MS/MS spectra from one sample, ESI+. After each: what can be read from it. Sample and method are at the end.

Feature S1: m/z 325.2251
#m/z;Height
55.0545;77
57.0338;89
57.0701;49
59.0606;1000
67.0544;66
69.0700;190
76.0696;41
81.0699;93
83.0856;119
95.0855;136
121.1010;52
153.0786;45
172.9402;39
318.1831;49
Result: Fragments with one fitting formula: 121.1010 C9H13+, 95.0855 C7H11+, 83.0856 C6H11+, 81.0699 C6H9+, 69.0700 C5H9+, 67.0544 C5H7+, 59.0606 C2H7N2+, 57.0338 C3H5O+, 55.0545 C4H7+. Formula: undetermined. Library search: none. Observed at 7.4 min.

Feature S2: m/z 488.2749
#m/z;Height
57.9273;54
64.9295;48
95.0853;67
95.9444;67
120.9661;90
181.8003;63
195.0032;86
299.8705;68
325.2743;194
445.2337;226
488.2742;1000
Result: Probably LPE 17:1, C22H44NO7P, as [M+Na]+. Observed at 7.5 min.
Peaks:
- 95.0853 C7H11+
- 195.0032 C3H9NaO6P+
- 325.2743 C20H37O3+
- 445.2337 C20H39NaO7P+ (loss of C2H5N)
- 488.2742 precursor

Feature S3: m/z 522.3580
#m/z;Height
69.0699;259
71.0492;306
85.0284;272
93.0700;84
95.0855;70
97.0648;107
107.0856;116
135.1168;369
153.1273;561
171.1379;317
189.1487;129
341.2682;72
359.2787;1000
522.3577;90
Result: Fragments with one fitting formula: 171.1379 C10H19O2+, 153.1273 C10H17O+, 135.1168 C10H15+, 107.0856 C8H11+, 97.0648 C6H9O+, 95.0855 C7H11+, 93.0700 C7H9+, 85.0284 C4H5O2+, 71.0492 C4H7O+, 69.0699 C5H9+. Formula: undetermined. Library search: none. Observed at 7.9 min.

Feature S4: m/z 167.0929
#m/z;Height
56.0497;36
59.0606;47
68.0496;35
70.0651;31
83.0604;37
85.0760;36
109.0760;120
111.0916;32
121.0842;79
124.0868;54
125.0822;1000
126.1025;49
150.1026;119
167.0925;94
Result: Ion C7H11N4O+, likely [M+H]+ of C7H10N4O; structure open. Class: Organonitrogen compounds. Observed at 9.2 min.
Peaks:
- 59.0606 C2H7N2+
- 109.0760 C6H9N2+ (loss of CH2N2O)
- 124.0868 C6H10N3+ (loss of HNCO)
- 125.0822 C5H9N4+ (loss of C2H2O)
- 167.0925 precursor
Candidates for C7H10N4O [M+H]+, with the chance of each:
- CC(=O)Nc1nc(C)nc(C)n1 (in silico): 9%
- CC(=O)Nc1nnc(C)c(C)n1 (in silico): 5%
- N-(4-amino-2-methylpyrimidin-5-yl)acetamide, CC(=O)Nc1cnc(C)nc1N: 4%
- something else: 82%

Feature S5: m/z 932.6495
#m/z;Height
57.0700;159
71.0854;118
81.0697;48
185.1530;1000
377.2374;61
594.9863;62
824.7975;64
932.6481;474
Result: Tentative composition C46H94NO17+. Observed at 8.8 min.
Peaks:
- 57.0700 C4H9+
- 71.0854 C5H11+
- 81.0697 C6H9+
- 185.1530 C11H21O2+
- 932.6481 precursor
Candidates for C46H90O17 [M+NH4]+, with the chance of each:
- CCCCCCCCC(=O)OCCOCCOCCOCCOCCOCCOCCOCCOCCOCCOCCOCCOCCOCCOC(=O)CCCCCCCC (in silico): 23%
- something else: 77%

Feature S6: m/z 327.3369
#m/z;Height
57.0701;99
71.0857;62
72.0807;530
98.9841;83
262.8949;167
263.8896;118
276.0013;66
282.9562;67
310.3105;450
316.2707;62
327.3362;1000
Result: Tentatively palmitoylputrescine, CCCCCCCCCCCCCCCC(=O)NCCCCN or a related isomer (C20H42N2O, [M+H]+). Class: Fatty Acyls. Observed at 7.1 min.
Peaks:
- 57.0701 C4H9+
- 71.0857 C5H11+
- 72.0807 C4H10N+
- 310.3105 C20H40NO+ (loss of NH3)
- 327.3362 precursor
Candidates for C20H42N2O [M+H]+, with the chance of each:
- palmitoylputrescine, CCCCCCCCCCCCCCCC(=O)NCCCCN: 68%
- something else: 32%

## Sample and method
Sample origin: Pseudomonas aeruginosa
MS platform: Q Exactive
Strain: isolate VVP11
Extract: methanol
Medium: Lysogeny Broth (LB)
Material: culture
Health: cystic fibrosis clinical isolate
Title: P aeruginosa specialized metabolome
